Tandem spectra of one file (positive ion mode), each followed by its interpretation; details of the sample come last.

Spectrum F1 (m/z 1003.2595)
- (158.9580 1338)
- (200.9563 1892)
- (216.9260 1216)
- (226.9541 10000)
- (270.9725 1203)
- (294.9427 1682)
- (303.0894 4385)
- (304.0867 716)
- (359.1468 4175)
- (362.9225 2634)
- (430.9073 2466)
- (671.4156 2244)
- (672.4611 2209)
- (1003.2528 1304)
Reads as siloxane background ion. This scan alone may not settle the call. Elutes at 10.2 min.

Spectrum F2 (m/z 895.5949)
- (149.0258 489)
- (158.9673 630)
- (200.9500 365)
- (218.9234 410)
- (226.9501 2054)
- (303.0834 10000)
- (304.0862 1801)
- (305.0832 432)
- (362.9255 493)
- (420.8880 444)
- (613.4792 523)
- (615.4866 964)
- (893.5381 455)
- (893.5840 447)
Ion formula probably C50H85N2NaO8P+. Another ion of the same compound would help confirm this. Elutes at 9.9 min.

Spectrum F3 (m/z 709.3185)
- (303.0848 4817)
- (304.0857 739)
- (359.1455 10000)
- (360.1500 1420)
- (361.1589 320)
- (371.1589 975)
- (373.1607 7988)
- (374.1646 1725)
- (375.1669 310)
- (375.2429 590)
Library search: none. Formula candidates: C37H50NaO12+ (100% of fragment height). Elutes at 6.5 min.

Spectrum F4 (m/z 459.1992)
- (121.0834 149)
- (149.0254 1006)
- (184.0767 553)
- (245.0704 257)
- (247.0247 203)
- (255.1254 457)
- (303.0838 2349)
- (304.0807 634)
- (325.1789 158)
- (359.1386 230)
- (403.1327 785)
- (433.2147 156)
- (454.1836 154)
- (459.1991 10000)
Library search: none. No confident formula. Elutes at 6.6 min.

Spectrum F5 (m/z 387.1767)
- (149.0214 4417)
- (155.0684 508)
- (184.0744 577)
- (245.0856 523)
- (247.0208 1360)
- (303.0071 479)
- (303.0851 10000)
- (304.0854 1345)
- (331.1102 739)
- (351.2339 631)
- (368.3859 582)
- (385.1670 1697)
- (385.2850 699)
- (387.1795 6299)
Ion formula probably C20H28NaO6+. Elutes at 6.8 min.
Peak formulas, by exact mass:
  149.0214 = C6H6NaO3+
  155.0684 = C6H12NaO3+
  247.0208 = C10H8NaO6+
  303.0851 = C14H16NaO6+ loss of C6H12
  387.1795 = C20H28NaO6+ (precursor)

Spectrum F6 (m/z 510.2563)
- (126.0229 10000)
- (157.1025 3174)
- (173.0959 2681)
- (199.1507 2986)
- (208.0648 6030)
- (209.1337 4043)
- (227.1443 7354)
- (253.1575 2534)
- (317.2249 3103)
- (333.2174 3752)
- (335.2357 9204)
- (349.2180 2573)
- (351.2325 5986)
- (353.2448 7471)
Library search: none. No confident formula. By mass alone: 157.1025 C12H13+. Elutes at 3.6 min.

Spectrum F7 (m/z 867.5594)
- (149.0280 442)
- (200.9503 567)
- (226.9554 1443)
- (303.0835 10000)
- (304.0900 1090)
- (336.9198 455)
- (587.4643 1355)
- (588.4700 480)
Ion formula probably C48H81N2NaO8P+. Another ion of the same compound would help confirm this. Elutes at 9.5 min.

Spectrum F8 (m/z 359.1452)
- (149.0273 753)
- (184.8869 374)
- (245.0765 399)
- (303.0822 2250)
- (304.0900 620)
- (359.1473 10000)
Ion formula probably C18H24NaO6+. This scan alone may not settle the call. Elutes at 9.2 min.

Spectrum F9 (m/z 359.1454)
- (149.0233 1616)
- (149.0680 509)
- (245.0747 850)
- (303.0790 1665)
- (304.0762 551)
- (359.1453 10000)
Ion formula probably C18H24NaO6+. Elutes at 9.8 min.

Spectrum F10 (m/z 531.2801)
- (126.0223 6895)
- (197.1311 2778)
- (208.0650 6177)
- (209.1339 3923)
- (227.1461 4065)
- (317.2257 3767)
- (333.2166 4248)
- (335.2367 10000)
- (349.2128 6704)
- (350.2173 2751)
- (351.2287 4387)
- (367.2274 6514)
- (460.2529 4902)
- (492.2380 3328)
Ion formula probably C26H44NO8S+. The selected precursor is its M+1 isotope peak. Elutes at 3.5 min.

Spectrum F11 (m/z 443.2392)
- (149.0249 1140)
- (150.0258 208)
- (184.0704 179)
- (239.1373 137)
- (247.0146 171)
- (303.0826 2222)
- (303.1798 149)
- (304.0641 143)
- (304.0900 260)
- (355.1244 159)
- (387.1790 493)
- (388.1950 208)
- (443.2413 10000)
Ion formula probably C24H36NaO6+. Elutes at 7.8 min.

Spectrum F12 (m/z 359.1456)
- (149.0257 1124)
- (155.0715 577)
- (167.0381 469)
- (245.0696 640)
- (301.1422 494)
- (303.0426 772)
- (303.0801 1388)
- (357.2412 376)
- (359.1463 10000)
Ion formula probably C18H24NaO6+. This scan alone may not settle the call. Elutes at 8.0 min.

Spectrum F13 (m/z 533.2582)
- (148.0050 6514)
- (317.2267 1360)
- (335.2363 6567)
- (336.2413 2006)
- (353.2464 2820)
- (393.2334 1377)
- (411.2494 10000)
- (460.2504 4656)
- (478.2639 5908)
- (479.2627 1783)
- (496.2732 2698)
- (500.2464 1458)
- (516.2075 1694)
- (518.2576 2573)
Ion formula probably C27H42NaO7S+. Another ion of the same compound would help confirm this. Elutes at 3.9 min.
Peak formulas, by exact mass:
  393.2334 = C19H37O6S+
  411.2494 = C24H36NaO4+

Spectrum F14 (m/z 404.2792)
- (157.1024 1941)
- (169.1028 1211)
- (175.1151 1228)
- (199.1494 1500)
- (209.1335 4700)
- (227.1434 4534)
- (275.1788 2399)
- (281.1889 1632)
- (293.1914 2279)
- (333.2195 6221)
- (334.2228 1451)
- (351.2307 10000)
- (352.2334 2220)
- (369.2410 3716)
Ion formula probably C24H38NO4+. Elutes at 4.2 min.
Peak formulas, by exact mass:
  157.1024 = C12H13+
  169.1028 = C13H13+
  199.1494 = C15H19+
  209.1335 = C16H17+
  227.1434 = C16H19O+
  275.1788 = C21H23+
  293.1914 = C21H25O+
  351.2307 = C24H31O2+ loss of 2 H2O + NH3
  369.2410 = C24H33O3+ loss of H2O + NH3

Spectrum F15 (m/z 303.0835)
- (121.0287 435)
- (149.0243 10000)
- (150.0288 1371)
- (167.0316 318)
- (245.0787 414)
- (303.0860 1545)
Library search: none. Formula candidates: C17H13F2O3+ (84% of fragment height). Elutes at 4.7 min.

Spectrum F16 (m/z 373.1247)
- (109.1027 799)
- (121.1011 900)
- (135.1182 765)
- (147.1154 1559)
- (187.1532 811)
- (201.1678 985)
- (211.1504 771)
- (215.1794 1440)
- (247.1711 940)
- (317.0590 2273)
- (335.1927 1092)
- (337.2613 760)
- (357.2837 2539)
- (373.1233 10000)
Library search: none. No confident formula. By mass alone: 135.1182 C10H15+, 109.1027 C8H13+. Elutes at 5.6 min.

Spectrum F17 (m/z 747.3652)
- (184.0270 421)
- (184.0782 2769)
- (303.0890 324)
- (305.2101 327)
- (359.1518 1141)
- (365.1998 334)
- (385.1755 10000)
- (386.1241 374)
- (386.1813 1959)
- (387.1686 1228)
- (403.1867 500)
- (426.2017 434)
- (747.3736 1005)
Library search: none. No confident formula. Elutes at 7.0 min.

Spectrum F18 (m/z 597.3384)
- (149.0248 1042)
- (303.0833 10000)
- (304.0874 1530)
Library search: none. Formula candidates: C28H54O11P+ (100% of fragment height). Elutes at 8.3 min.

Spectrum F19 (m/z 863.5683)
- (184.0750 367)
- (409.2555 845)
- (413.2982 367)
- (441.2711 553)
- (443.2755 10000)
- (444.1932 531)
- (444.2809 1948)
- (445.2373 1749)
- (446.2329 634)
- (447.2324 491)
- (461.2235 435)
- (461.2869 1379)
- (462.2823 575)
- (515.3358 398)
Ion formula probably C50H80NaO10+. This scan alone may not settle the call. Elutes at 5.3 min.
Peak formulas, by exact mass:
  441.2711 = C20H41O10+

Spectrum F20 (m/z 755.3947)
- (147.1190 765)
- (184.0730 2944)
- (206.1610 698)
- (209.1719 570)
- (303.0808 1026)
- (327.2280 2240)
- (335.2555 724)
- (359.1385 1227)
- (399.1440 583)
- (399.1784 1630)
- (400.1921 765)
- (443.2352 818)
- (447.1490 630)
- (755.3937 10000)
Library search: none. No confident formula. Elutes at 7.6 min.

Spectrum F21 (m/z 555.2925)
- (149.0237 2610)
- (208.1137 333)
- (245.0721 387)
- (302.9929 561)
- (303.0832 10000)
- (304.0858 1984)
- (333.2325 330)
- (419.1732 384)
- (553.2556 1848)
C27H48NaO8S+; most likely C27H48O8S as [M+Na]+. No structure assigned. Class: Steroids and steroid derivatives. This scan alone may not settle the call. Elutes at 7.3 min.
Peak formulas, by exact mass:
  149.0237 = C8H5O3+

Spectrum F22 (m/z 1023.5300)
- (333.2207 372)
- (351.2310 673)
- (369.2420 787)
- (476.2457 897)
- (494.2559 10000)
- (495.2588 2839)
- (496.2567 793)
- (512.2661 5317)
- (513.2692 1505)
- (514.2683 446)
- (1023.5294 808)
Ion formula probably C52H83N2O14S2+. Class: Steroids and steroid derivatives. Another ion of the same compound would help confirm this. Elutes at 3.7 min.

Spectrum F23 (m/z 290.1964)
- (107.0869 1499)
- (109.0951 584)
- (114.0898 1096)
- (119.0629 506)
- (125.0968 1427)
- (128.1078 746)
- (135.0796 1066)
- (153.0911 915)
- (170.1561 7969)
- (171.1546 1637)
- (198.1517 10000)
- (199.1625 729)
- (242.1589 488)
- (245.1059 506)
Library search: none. Formula candidates: C14H28NO5+ (48% of fragment height). Under C14H28NO5+: assigned ions: 198.1517 C11H20NO2+, 170.1561 C10H20NO+, 153.0911 C9H13O2+, 128.1078 C7H14NO+, 125.0968 C8H13O+, 107.0869 C8H11+. Elutes at 3.4 min.

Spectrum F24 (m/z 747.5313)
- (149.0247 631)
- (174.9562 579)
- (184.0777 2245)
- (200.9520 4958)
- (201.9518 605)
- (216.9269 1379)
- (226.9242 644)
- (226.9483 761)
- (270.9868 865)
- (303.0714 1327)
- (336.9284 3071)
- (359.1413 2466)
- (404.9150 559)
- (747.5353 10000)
Ion formula probably C42H77NaO7P+. Another ion of the same compound would help confirm this. Elutes at 9.0 min.

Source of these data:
Source given for the study: animalia
MS platform: maXis
Preparation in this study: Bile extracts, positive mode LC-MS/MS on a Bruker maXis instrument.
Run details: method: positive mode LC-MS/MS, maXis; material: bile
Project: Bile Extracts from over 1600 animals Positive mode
